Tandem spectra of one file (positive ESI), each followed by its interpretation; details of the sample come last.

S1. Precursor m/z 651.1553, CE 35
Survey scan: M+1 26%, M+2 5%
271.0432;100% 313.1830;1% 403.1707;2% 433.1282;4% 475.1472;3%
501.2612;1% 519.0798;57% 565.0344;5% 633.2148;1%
Composition C29H31O17+; not identified further. This scan alone may not settle the call. Eluted at 3151 s.

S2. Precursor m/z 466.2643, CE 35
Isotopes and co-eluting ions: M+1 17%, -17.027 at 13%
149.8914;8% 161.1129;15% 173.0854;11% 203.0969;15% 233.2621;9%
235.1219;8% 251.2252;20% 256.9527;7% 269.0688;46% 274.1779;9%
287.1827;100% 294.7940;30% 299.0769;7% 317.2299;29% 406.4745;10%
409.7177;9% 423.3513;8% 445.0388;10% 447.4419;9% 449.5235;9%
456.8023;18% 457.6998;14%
Tentative composition C21H40NO10+. Eluted at 3151 s.

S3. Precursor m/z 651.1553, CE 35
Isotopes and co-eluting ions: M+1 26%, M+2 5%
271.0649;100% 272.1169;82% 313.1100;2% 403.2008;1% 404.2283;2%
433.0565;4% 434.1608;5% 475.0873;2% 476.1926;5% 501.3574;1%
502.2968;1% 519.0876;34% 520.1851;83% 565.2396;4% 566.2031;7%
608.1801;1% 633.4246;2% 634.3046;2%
Composition C29H31O17+; not identified further. This scan alone may not settle the call. Eluted at 3151 s.

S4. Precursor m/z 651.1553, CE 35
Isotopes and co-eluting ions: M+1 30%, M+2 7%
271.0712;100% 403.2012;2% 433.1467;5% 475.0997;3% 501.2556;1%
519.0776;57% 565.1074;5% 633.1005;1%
Composition C29H31O17+; not identified further. This scan alone may not settle the call. Much of the strong signal is not assigned to this ion. Eluted at 3153 s.

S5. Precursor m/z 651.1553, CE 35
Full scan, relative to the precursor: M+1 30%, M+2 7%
271.0535;100% 272.0605;60% 403.1849;2% 404.2056;2% 433.0782;3%
434.1264;4% 475.0971;2% 476.1572;3% 502.1569;2% 519.1428;42%
520.0673;57% [C19H20O17+•] 565.0173;5% 566.1043;7% 633.2845;1% 634.1927;2%
Composition C29H31O17+; not identified further. This scan alone may not settle the call. Eluted at 3153 s.

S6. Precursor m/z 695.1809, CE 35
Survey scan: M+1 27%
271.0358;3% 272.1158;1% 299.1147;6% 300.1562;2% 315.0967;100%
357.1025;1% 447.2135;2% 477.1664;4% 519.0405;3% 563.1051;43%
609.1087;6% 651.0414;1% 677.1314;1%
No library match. Tentative formulas, best first: C25H36N4O17P+ (93% of fragment height). Eluted at 3155 s.

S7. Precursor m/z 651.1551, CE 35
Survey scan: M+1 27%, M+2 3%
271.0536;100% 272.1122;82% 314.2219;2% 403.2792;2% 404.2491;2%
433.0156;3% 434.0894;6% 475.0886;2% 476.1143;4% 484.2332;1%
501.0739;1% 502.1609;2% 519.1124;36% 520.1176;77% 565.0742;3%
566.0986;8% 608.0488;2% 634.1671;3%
Composition C29H31O17+; not identified further. This scan alone may not settle the call. Eluted at 3155 s.

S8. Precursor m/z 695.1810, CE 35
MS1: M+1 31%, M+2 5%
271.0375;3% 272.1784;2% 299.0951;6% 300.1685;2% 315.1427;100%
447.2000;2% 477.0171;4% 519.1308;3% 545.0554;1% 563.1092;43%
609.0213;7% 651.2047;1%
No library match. Tentative formulas, best first: C25H36N4O17P+ (89% of fragment height). Eluted at 3157 s.

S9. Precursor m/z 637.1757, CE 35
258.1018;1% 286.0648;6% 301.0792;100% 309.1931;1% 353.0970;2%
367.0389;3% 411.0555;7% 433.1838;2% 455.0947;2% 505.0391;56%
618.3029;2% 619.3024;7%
Tentative composition C29H33O16+. This scan alone may not settle the call. The spectrum may be mixed. Eluted at 3158 s.

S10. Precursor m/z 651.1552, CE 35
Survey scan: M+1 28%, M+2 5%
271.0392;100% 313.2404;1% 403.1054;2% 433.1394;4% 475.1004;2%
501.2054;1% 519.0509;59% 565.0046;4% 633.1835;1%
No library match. Tentative formulas, best first: C21H37N2O17P2+ (89% of fragment height). Eluted at 3176 s.

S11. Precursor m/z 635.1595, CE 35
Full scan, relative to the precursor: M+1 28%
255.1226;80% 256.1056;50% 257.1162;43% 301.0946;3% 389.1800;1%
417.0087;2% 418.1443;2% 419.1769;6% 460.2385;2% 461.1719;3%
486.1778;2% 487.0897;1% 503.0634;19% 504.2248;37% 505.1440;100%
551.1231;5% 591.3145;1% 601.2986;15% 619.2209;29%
Tentative composition C27H32NaO16+. This scan alone may not settle the call. Eluted at 3214 s.

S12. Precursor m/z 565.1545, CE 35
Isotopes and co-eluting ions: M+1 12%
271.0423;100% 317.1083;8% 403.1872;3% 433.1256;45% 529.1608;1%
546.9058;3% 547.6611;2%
Tentative composition C26H29O14+. This scan alone may not settle the call. Eluted at 3217 s.

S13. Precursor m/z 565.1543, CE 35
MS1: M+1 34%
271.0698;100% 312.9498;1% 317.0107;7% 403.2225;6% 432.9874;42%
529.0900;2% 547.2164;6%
Tentative composition C26H29O14+. This scan alone may not settle the call. Much of the strong signal is not assigned to this ion. Eluted at 3221 s.

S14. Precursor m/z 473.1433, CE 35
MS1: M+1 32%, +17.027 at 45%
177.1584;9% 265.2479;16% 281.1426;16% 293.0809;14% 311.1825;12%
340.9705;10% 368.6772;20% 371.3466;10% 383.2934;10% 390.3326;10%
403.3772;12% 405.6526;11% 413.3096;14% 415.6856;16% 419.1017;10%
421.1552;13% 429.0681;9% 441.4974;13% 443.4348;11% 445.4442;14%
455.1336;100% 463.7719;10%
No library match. Tentative formulas, best first: C16H31N2O10P2+ (27% of fragment height). Mass differences fit H2O to 455.1336, C6H12O6 to 293.0809. Eluted at 3225 s.

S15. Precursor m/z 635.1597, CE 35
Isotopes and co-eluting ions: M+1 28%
255.0339;100% [C7H11O10+] 285.9896;1% 297.1558;1% 301.1699;9% 387.1682;2%
417.0829;4% 459.0671;2% 485.1423;2% 503.0836;91% 549.1005;5%
591.1024;1% 617.0889;2%
Tentative composition C27H32NaO16+. This scan alone may not settle the call. Eluted at 3229 s.

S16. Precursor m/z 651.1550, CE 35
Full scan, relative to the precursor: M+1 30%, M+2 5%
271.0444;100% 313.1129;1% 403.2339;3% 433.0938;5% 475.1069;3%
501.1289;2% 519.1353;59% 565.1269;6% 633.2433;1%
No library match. Tentative formulas, best first: C22H36O20P+ (96% of fragment height). Eluted at 3229 s.

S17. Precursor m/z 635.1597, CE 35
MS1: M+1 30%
255.0343;100% [C7H11O10+] 271.0771;1% 286.0238;1% 297.0862;1% 301.0789;13%
387.1116;2% 417.0807;5% 459.0912;2% 485.1191;2% 503.1470;87%
549.0646;5% 591.3224;1% 617.2253;2%
Tentative composition C27H32NaO16+. This scan alone may not settle the call. Eluted at 3231 s.

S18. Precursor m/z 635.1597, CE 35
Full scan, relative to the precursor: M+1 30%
255.0050;72% 256.0271;67% 271.2202;1% 287.1633;2% 297.2684;1%
301.0840;10% [C18H14NaO3+] 302.2285;10% 332.2468;1% 333.3066;1% 388.2324;3%
417.4788;2% 418.2004;5% 459.2894;1% 460.1374;2% 485.4768;1%
503.0853;22% 504.1371;100% 550.0628;5% 592.2746;1% 600.1299;1%
617.5631;2% 618.3107;5%
Tentative composition C27H32NaO16+. This scan alone may not settle the call. Eluted at 3232 s.

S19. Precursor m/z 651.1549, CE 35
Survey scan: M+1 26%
271.0667;100% [C8H15O10+] 301.1303;1% 313.1213;1% 403.1473;2% 433.0993;5% [C17H21O13+]
475.1686;3% 501.1024;1% 519.0826;63% 565.2029;4% 633.1522;2%
Tentative composition C29H31O17+. Eluted at 3233 s.
Structure candidates for C29H30O17 [M+H]+, most likely first: 12% Malonylapiin, O=C(O)CC(=O)OCC1OC(Oc2cc(O)c3c(=O)cc(-c4ccc(O)cc4)oc3c2)C(OC2OCC(O)(CO)C2O)C(O)C1O | 88% not listed

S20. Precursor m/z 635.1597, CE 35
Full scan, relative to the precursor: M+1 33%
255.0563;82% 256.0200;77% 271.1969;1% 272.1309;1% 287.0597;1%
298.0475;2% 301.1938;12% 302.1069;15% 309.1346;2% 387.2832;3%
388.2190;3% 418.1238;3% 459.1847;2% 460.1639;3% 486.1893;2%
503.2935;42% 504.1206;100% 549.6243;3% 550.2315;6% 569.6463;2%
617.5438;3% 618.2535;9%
Tentative composition C27H32NaO16+. This scan alone may not settle the call. Eluted at 3233 s.

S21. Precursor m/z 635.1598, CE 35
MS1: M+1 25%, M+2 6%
255.0649;62% [C15H11O4+] 256.1440;58% [C15H21NaO2+•] 271.0501;2% 298.1020;2% 301.1036;11% [C15H18NaO5+]
302.0778;13% [C16H14O6+•] 309.3382;4% 387.0873;2% 388.1453;5% 417.0489;1%
418.1944;4% 460.1510;2% 486.1613;4% 503.1595;29% 504.1078;100% [C18H25NaO15+•]
504.7426;2% 550.0071;6% 560.5547;1% 561.4072;1% 569.7712;2%
570.4083;1% 617.9051;9%
Tentative composition C27H32NaO16+. This scan alone may not settle the call. Eluted at 3237 s.

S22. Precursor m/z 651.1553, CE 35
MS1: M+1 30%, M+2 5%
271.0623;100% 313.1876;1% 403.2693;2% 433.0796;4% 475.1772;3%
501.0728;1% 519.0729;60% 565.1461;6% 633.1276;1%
Composition C29H31O17+; not identified further. This scan alone may not settle the call. Eluted at 3255 s.

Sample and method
Listed for the study as a whole: Petroselinum crispum, blank sample
Acquired on: LTQ-FT (Thermo Fisher Scientific)
This injection: cultivar: Paramount; tissue: shoot; treatment: greenhouse grown, 15N labeled; organism: Petroselinum crispum
Title: LC-MS analysis of parsley
